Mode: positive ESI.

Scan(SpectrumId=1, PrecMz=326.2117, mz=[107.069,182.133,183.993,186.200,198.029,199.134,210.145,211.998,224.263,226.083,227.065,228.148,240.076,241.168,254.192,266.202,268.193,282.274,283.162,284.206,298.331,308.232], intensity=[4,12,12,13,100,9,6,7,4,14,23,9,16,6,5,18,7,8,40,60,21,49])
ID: Tentative composition C21H28NO2+. This scan alone may not settle the call. Some main peaks are unassigned, so the spectrum may be mixed. Elutes at 96.8 min. Collision energy 35.

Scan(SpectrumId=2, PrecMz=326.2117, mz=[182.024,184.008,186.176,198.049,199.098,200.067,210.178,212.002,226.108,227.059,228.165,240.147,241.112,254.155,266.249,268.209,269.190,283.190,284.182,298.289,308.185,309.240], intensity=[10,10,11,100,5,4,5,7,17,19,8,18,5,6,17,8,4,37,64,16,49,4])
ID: Tentative composition C21H28NO2+. This scan alone may not settle the call. Some main peaks are unassigned, so the spectrum may be mixed. Elutes at 96.9 min. Collision energy 35.

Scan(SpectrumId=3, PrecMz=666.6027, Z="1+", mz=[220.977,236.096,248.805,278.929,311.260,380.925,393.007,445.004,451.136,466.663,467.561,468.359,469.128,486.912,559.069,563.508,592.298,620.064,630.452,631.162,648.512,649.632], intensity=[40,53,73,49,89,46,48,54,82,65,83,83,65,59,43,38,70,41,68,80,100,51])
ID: Tentative composition C41H80NO5+. Some main peaks are unassigned, so the spectrum may be mixed. Elutes at 97.0 min. Collision energy 35.

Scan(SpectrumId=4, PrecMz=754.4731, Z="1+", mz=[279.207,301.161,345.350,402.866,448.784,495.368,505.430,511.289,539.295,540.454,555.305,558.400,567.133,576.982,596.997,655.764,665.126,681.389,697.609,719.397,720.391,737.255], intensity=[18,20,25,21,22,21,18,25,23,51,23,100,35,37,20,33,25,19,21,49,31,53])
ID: Tentative composition C40H68NO12+. Some main peaks are unassigned, so the spectrum may be mixed. Elutes at 97.3 min. Collision energy 35.

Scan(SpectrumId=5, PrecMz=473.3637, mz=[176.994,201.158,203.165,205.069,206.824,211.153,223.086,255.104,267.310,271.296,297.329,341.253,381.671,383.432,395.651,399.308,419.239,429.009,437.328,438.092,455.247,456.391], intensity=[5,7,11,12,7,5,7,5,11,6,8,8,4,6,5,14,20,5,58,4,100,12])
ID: Tentative composition C30H49O4+. This scan alone may not settle the call. Some main peaks are unassigned, so the spectrum may be mixed. Elutes at 97.4 min. Collision energy 35.

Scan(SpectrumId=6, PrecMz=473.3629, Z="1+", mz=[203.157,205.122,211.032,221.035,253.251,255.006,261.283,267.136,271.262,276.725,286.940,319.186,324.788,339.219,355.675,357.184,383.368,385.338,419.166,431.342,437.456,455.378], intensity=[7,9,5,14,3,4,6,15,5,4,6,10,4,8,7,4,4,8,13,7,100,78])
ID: Tentative composition C30H49O4+. Some main peaks are unassigned, so the spectrum may be mixed. Elutes at 97.5 min. Collision energy 35.

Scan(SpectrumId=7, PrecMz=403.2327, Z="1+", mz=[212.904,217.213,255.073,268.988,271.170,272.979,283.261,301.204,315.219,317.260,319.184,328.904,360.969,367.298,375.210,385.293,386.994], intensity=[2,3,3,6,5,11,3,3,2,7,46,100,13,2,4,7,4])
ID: Tentative composition C20H35O8+. Some main peaks are unassigned, so the spectrum may be mixed. Elutes at 98.1 min. Collision energy 35.

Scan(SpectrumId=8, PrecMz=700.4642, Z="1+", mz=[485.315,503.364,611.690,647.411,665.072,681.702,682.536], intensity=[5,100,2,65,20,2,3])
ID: Formula candidates: C36H72KNO7P+ (score 0.16, explains 61%). Elutes at 99.5 min. Collision energy 35.

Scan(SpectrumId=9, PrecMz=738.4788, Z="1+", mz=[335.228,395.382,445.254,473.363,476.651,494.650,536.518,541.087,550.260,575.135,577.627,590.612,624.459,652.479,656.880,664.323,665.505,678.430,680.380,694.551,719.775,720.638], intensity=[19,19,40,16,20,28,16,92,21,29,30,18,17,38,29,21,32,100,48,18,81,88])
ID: Mass differences fit C3H2O3 to 652.479. Elutes at 100.8 min. Collision energy 35.

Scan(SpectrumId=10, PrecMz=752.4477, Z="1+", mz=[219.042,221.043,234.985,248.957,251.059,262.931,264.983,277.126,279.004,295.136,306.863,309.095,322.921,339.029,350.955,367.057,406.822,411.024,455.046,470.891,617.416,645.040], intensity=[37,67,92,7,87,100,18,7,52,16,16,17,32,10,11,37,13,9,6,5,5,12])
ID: Formula candidates: C33H72NO13P2+ (score 0.33, explains 87%). Elutes at 101.5 min. Collision energy 35.

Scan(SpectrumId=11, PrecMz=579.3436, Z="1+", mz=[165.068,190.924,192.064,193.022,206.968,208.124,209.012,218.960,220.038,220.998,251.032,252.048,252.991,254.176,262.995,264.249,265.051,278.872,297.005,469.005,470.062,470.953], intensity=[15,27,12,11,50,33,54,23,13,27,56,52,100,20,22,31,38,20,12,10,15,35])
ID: Formula candidates: C26H53N4O6P2+ (score 0.16, explains 77%). Elutes at 102.7 min. Collision energy 35.

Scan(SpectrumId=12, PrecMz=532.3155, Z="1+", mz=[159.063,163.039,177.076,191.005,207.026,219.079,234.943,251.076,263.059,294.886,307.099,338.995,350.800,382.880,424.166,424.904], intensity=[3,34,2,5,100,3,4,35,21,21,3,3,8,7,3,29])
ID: Formula candidates: C23H52NO8P2+ (score 0.26, explains 59%). Elutes at 102.8 min. Collision energy 35.

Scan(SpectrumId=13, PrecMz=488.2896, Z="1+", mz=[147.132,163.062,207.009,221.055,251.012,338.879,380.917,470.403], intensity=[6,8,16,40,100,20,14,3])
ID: No annotation. Elutes at 104.0 min. Collision energy 35.

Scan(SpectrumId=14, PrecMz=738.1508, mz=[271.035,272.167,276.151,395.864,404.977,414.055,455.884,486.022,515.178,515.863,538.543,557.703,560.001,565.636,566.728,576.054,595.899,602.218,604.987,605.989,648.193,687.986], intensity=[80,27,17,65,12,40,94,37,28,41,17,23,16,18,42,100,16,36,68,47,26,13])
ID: Formula candidates: C23H38N3O20P2+ (score 0.14, explains 59%). Elutes at 105.2 min. Collision energy 35.

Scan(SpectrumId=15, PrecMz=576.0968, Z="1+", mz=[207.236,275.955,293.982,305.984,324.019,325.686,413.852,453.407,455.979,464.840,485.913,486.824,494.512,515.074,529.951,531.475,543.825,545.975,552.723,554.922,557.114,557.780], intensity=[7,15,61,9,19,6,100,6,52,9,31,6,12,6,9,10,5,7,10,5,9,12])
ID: Likely inorganic or metal-containing ion. Confidence 0.65. Elutes at 105.2 min. Collision energy 35.

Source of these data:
Listed for the study as a whole: Petroselinum crispum, blank sample
MS platform: LTQ-FT (Thermo Fisher Scientific)
Run details: organism: Petroselinum crispum; cultivar: Paramount; tissue: shoot; treatment: greenhouse grown
Dataset: LC-MS analysis of parsley
